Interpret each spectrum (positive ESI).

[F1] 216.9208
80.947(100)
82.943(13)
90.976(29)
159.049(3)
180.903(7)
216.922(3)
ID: Probably not a sample metabolite as such: salt cluster ion, C2O2ClF3Na3+. Confidence 0.97. RT 0.2 min.

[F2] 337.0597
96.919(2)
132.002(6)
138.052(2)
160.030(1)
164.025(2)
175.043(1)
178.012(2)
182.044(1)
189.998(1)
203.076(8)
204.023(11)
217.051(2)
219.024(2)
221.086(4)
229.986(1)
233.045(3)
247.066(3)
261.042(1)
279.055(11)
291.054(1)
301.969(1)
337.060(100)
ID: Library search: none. Formula candidates: C13H13N4O5S+ (93% of fragment height). Mass differences fit CH2O2 to 291.054. RT 0.2 min.

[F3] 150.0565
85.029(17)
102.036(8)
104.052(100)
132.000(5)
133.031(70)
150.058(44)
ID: Best ion formula, uncertain: C5H12NO2S+. Confidence 0.61. RT 0.4 min.
Assigned peaks: 85.029: C4H5O2+ loss of CH7NS; 102.036: C4H8NS+ loss of CH4O2; 104.052: C4H10NS+ loss of CH2O2; 133.031: C5H9O2S+ loss of NH3; 150.058: precursor
Structure candidates for C5H11NO2S [M+H]+, most likely first: Methionine, CSCCC(N)C(=O)O 0.12; none of these 0.88

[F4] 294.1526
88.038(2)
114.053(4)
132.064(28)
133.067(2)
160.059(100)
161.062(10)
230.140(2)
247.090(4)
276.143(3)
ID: Ion C12H24NO7+, likely [M+H]+ of C12H23NO7; structure open. Confidence 0.77. RT 0.4 min.
Assigned peaks: 132.064: C5H10NO3+ loss of C7H14O4; 160.059: C6H10NO4+ loss of C6H14O3

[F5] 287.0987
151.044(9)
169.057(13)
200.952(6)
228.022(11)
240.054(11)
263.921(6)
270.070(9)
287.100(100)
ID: Best ion formula, uncertain: C13H16N2NaO4+. A better scan would help confirm this. RT 2.2 min.

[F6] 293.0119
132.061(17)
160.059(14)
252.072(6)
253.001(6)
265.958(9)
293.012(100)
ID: The ion is C9H10N4NaO2S2+. Another ion of the same compound would help confirm this. RT 2.5 min.

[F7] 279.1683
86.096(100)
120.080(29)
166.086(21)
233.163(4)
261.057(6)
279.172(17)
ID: Likely H-Ile-Phe, CCC(C)C(N)C(=O)NC(Cc1ccccc1)C(=O)O or a close isomer (C15H22N2O3, [M+H]+). Class: Carboxylic acids and derivatives. Confidence 0.74. RT 2.6 min.
Assigned peaks: 86.096: C5H12N+ loss of C10H11NO3; 120.080: C8H10N+ loss of C7H13NO3; 166.086: C9H12NO2+ loss of C6H11NO; 233.163: C14H21N2O+ loss of CH2O2; 279.172: precursor
Structure candidates for C15H22N2O3 [M+H]+, most likely first: H-Ile-Phe, CCC(C)C(N)C(=O)NC(Cc1ccccc1)C(=O)O 0.36; H-Leu-Phe-OH, CC(C)CC(N)C(=O)NC(Cc1ccccc1)C(=O)O 0.22; none of these 0.42

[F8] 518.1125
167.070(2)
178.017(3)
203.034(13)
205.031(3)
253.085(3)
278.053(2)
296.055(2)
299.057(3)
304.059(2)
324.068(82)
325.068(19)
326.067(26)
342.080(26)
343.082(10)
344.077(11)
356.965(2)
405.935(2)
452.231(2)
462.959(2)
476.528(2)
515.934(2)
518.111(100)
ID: Tentatively 1-hydroxymidazolam beta-glucuronide, O=C(O)C1OC(OCc2ncc3n2-c2ccc(Cl)cc2C(c2ccccc2F)=NC3)C(O)C(O)C1O or a related isomer (C24H21ClFN3O7, [M+H]+). Class: Benzodiazepines. Confidence 0.65. RT 2.9 min.
Assigned peaks: 342.080: C18H14ClFN3O+ loss of C6H8O6; 518.111: precursor
Structure candidates for C24H21ClFN3O7 [M+H]+, most likely first: 1-hydroxymidazolam beta-glucuronide, O=C(O)C1OC(OCc2ncc3n2-c2ccc(Cl)cc2C(c2ccccc2F)=NC3)C(O)C(O)C1O 0.65; 4-hydroxymidazolam beta-glucuronide, Cc1ncc2n1-c1ccc(Cl)cc1C(c1ccccc1F)=NC2OC1OC(C(=O)O)C(O)C(O)C1O 0.05; none of these 0.30

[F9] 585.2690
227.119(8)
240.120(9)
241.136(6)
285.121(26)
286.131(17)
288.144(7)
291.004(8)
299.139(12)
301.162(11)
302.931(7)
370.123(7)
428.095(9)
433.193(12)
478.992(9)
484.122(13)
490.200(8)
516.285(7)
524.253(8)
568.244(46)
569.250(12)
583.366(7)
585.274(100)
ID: Best ion formula, uncertain: C33H37N4O6+. A better scan would help confirm this. Confidence 0.83. RT 2.9 min.
Assigned peaks: 227.119: C14H15N2O+; 241.136: C15H17N2O+; 288.144: C13H22NO6+; 299.139: C17H19N2O3+; 433.193: C29H25N2O2+ loss of C4H12N2O4; 524.253: C32H34N3O4+ loss of CH3NO2; 568.244: C33H34N3O6+ loss of NH3; 585.274: precursor
Structure candidates for C33H36N4O6 [M+H]+, most likely first: C=Cc1c(Cc2[nH]c(C=C3NC(=O)C(C)=C3CCC(=O)O)c(C)c2C=C)[nH]c(C=C2NC(=O)C(C)=C2CCC(=O)O)c1C 0.05; C=CC1=C(C)C(=O)NC1=Cc1[nH]c(Cc2[nH]c(C=C3NC(=O)C(C)=C3C=C)c(C)c2CCC(=O)O)c(CCC(=O)O)c1C 0.05; C=Cc1c(Cc2[nH]c(C=C3NC(=O)C(CCC(=O)O)=C3C)c(C)c2C=C)[nH]c(C=C2NC(=O)C(CCC(=O)O)=C2C)c1C 0.03; none of these 0.87

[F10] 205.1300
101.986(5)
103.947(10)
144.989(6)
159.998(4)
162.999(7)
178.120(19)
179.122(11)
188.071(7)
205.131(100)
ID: Best ion formula, uncertain: C10H18N2NaO+. A better scan would help confirm this. RT 3.0 min.

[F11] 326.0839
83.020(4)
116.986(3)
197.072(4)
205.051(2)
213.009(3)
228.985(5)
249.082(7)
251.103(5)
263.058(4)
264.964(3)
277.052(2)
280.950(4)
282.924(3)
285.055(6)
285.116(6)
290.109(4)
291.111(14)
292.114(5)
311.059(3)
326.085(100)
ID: The ion is C18H14ClFN3+. RT 3.1 min.

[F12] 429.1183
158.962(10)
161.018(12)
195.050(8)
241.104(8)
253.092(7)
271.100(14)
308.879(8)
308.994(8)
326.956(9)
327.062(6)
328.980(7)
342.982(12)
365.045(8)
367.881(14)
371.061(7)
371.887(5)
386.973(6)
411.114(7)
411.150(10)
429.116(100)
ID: Best ion formula, uncertain: C20H22NaO9+. A better scan would help confirm this. RT 3.2 min.

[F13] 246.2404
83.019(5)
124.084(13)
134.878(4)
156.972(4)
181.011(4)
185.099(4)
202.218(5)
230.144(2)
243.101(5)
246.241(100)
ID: Best ion formula, uncertain: C14H32NO2+. A better scan would help confirm this. RT 3.3 min.

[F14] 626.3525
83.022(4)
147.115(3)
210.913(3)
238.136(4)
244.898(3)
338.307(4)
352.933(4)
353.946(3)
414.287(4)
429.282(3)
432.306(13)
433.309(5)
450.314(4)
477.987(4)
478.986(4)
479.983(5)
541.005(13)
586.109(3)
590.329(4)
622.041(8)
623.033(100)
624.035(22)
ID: Best ion formula, uncertain: C32H52NO11+. A better scan would help confirm this. Some main peaks are unassigned, so the spectrum may be mixed. RT 3.4 min.

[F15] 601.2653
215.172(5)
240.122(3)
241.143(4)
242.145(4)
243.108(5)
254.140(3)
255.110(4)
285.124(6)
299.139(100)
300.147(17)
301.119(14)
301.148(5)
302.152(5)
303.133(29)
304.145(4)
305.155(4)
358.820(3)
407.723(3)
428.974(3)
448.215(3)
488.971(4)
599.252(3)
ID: Ion C33H37N4O7+, likely [M+H]+ of C33H36N4O7; structure open. Confidence 0.89. RT 3.6 min.
Assigned peaks: 243.108: C9H15N4O4+; 255.110: C10H15N4O4+; 285.124: C16H17N2O3+; 299.139: C17H19N2O3+; 301.119: C16H17N2O4+; 304.145: C19H18N3O+; 305.155: C21H21O2+

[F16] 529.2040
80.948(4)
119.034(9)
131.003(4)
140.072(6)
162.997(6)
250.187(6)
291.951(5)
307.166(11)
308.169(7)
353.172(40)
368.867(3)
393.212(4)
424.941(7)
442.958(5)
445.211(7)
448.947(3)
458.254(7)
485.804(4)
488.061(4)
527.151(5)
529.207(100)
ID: Best ion formula, uncertain: C26H34NaO10+. RT 3.6 min.

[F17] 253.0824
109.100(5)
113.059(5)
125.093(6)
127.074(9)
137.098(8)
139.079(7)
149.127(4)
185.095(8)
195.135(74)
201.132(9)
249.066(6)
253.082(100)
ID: The ion is C14H14NaO3+. Another ion of the same compound would help confirm this. RT 3.7 min.

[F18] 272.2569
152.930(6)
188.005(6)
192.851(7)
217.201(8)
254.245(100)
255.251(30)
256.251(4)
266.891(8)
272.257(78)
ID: The ion is C16H34NO2+. A better scan would help confirm this. Confidence 0.95. RT 3.8 min.
Assigned peaks: 254.245: C16H32NO+ loss of H2O; 272.257: precursor
Structure candidates for C16H33NO2 [M+H]+, most likely first: 3-dehydrohexadecasphinganine, CCCCCCCCCCCCCC(=O)C(N)CO 0.14; none of these 0.86

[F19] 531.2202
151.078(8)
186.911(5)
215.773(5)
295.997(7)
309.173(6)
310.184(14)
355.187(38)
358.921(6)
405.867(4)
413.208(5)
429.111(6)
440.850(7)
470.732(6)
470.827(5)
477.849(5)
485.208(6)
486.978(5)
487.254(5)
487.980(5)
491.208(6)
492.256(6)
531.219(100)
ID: Best ion formula, uncertain: C26H36NaO10+. RT 3.8 min.

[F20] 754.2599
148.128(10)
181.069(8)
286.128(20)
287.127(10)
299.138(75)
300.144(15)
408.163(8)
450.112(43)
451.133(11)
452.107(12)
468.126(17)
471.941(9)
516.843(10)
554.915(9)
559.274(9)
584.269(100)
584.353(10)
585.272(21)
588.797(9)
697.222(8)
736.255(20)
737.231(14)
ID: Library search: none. Formula candidates: C40H40N3O12+ (78% of fragment height). Mass differences fit NH3 to 737.231, H2O to 736.255. RT 3.9 min.

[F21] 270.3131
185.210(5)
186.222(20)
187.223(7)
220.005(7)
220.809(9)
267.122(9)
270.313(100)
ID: The ion is C18H40N+. A better scan would help confirm this. RT 4.1 min.

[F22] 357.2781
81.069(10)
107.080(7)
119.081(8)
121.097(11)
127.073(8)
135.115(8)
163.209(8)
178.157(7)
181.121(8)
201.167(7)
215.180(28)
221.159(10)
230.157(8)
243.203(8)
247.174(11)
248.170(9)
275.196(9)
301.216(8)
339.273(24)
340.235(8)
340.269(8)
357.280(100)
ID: Best ion formula, uncertain: C24H37O2+. RT 4.1 min.

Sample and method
Organism or sample type: Homo sapiens
Instrument: maXis
Preparation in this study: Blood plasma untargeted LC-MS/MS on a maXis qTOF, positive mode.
This injection: clinical group: after antibiotics; material: blood plasma; method: LC-MS/MS positive mode maXis; time: 030 min after dosing; treatment: probe drugs (omeprazole, dextromethorphan, caffeine, midazolam)
Title: INN - Drug Metabolism Blood
Keywords: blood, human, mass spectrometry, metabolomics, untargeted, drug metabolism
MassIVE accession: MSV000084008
